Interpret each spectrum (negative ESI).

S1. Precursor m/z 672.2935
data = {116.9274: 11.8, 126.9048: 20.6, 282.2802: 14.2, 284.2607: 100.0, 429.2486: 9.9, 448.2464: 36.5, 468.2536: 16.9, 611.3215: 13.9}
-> Formula candidates: C35H47NO10P-, score 0.21. RT 593 s.

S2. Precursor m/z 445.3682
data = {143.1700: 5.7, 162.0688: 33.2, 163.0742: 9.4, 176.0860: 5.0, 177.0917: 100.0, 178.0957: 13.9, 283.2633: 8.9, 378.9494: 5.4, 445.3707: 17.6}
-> Likely Tocopherylquinone, CC1=C(C)C(=O)C(CCC(C)(O)CCCC(C)CCCC(C)CCCC(C)C)=C(C)C1=O or a close isomer (C29H50O3, [M-H]-). RT 606 s.
Annotated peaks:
- 162.0688 = C10H10O2-•
- 177.0917 = C11H13O2-
- 283.2633 = C18H35O2-
- 445.3707 = precursor
Possible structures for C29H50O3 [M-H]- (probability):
- Tocopherylquinone, CC1=C(C)C(=O)C(CCC(C)(O)CCCC(C)CCCC(C)CCCC(C)C)=C(C)C1=O, p=0.71
- Cc1c(C)c2c(c(C)c1O)CCC(C)(CCCC(C)CCCC(C)CCCC(C)(C)O)O2, p=0.04
- other, p=0.25

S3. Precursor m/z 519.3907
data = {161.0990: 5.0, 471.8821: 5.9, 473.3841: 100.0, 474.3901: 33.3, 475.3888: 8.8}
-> Ion formula C28H55O8-; adduct and structure open. A better scan would help confirm this. RT 600 s.
Annotated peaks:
- 473.3841 = C27H53O6- (CH2O2 lost)

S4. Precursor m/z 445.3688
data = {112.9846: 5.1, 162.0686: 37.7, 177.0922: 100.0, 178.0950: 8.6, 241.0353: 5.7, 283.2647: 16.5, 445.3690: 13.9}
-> Likely Tocopherylquinone, CC1=C(C)C(=O)C(CCC(C)(O)CCCC(C)CCCC(C)CCCC(C)C)=C(C)C1=O or a close isomer (C29H50O3, [M-H]-). RT 602 s.
Annotated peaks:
- 162.0686 = C10H10O2-•
- 177.0922 = C11H13O2-
- 283.2647 = C18H35O2-
- 445.3690 = precursor
Possible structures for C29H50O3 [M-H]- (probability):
- Tocopherylquinone, CC1=C(C)C(=O)C(CCC(C)(O)CCCC(C)CCCC(C)CCCC(C)C)=C(C)C1=O, p=0.71
- Cc1c(C)c2c(c(C)c1O)CCC(C)(CCCC(C)CCCC(C)CCCC(C)(C)O)O2, p=0.04
- other, p=0.25

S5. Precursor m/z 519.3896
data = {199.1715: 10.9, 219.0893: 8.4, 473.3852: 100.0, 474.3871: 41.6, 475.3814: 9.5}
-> Ion formula C28H55O8-; adduct and structure open. A better scan would help confirm this. RT 573 s.
Annotated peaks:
- 473.3852 = C27H53O6- (CH2O2 lost)

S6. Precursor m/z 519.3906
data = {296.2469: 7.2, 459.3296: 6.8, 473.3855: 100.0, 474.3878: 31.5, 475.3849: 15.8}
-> Ion formula C28H55O8-; adduct and structure open. A better scan would help confirm this. RT 602 s.
Annotated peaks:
- 473.3855 = C27H53O6- (CH2O2 lost)

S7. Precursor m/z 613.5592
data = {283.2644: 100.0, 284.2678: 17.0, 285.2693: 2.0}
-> Formula candidates: C41H73O3-, score 0.26. RT 595 s.

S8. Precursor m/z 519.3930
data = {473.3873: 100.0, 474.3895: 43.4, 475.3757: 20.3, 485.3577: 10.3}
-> Tentative composition C28H55O8-. A better scan would help confirm this. RT 597 s.

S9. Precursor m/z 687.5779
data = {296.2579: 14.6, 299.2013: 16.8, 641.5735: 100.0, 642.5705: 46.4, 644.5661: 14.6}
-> Tentative composition C40H79O8-. RT 602 s.
Annotated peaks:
- 299.2013 = C20H27O2-
- 641.5735 = C39H77O6- (CH2O2 lost)

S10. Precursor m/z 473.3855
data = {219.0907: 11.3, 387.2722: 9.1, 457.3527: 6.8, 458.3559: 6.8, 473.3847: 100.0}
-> Tentative composition C27H53O6-. Another ion of the same compound would help confirm this. RT 608 s.

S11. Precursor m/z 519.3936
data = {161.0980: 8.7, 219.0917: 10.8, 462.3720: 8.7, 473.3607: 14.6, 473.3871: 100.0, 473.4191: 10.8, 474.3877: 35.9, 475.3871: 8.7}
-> Tentative composition C34H51N2O2-. A better scan would help confirm this. RT 595 s.

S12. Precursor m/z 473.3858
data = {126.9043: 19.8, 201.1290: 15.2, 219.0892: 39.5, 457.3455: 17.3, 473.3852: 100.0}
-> Tentative composition C27H53O6-. Another ion of the same compound would help confirm this. RT 579 s.

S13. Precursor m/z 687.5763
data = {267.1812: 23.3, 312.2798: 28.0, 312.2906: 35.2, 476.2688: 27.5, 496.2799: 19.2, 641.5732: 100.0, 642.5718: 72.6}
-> Tentative composition C40H79O8-. A better scan would help confirm this. Much of the strong signal is not assigned to this ion. RT 600 s.

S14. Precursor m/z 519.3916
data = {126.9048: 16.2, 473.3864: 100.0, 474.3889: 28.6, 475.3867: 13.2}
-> Ion formula C28H55O8-; adduct and structure open. A better scan would help confirm this. RT 575 s.
Annotated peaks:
- 473.3864 = C27H53O6- (CH2O2 lost)

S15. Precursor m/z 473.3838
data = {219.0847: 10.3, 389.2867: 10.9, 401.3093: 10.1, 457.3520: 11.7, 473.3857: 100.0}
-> Tentative composition C27H53O6-. Another ion of the same compound would help confirm this. RT 602 s.

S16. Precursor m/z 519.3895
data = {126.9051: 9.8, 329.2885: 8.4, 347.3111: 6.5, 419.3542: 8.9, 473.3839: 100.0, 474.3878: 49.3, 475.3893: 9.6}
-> Ion formula C28H55O8-; adduct and structure open. A better scan would help confirm this. RT 608 s.
Annotated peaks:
- 419.3542 = C27H47O3-
- 473.3839 = C27H53O6- (CH2O2 lost)

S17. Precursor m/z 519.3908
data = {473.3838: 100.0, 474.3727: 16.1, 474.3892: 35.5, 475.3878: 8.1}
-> Ion formula C28H55O8-; adduct and structure open. A better scan would help confirm this. RT 604 s.
Annotated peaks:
- 473.3838 = C27H53O6- (CH2O2 lost)

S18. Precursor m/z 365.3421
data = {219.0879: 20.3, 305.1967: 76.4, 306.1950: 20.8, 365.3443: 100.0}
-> Ion formula C24H45O2-; adduct and structure open. A better scan would help confirm this. Much of the strong signal is not assigned to this ion. RT 590 s.

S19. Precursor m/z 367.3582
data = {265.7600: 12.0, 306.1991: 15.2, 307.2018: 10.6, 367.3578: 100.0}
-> Ion formula C24H47O2-; adduct and structure open. RT 602 s.

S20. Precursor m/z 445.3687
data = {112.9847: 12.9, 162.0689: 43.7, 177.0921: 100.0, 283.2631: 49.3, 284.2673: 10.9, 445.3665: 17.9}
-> [M-H]- of C29H50O3; a weak lead is Tocopherylquinone, CC1=C(C)C(=O)C(CCC(C)(O)CCCC(C)CCCC(C)CCCC(C)C)=C(C)C1=O or something close to it. Likely class: Prenol lipids. RT 600 s.
Annotated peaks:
- 162.0689 = C10H10O2-•
- 177.0921 = C11H13O2-
- 445.3665 = precursor
Possible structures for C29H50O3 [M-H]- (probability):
- Tocopherylquinone, CC1=C(C)C(=O)C(CCC(C)(O)CCCC(C)CCCC(C)CCCC(C)C)=C(C)C1=O, p=0.70
- Cc1c(C)c2c(c(C)c1O)CCC(C)(CCCC(C)CCCC(C)CCCC(C)(C)O)O2, p=0.04
- other, p=0.26

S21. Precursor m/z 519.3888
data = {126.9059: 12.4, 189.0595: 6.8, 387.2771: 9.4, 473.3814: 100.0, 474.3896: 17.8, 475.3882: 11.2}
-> Tentative composition C28H55O8-. A better scan would help confirm this. RT 594 s.

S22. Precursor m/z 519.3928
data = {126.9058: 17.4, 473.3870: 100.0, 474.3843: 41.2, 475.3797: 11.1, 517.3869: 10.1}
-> Tentative composition C28H55O8-. A better scan would help confirm this. RT 584 s.
Annotated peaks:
- 473.3870 = C27H53O6- (CH2O2 lost)

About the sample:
Sample origin: Asparagopsis taxiformis
Instrument: Bruker timsTOF
Study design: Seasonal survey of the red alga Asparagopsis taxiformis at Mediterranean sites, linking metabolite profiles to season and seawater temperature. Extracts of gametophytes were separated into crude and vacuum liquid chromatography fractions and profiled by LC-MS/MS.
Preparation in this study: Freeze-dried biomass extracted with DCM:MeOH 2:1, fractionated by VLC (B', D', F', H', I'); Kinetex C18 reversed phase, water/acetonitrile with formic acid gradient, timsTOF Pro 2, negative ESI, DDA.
Sampling year: 2021
Time: Fall
Material: gametophyte thalli
Sample metadata: chromatography: Reversed phase; Phenomenex Kinetex C18 (50 x 2.1mm,1.7um)
Dataset: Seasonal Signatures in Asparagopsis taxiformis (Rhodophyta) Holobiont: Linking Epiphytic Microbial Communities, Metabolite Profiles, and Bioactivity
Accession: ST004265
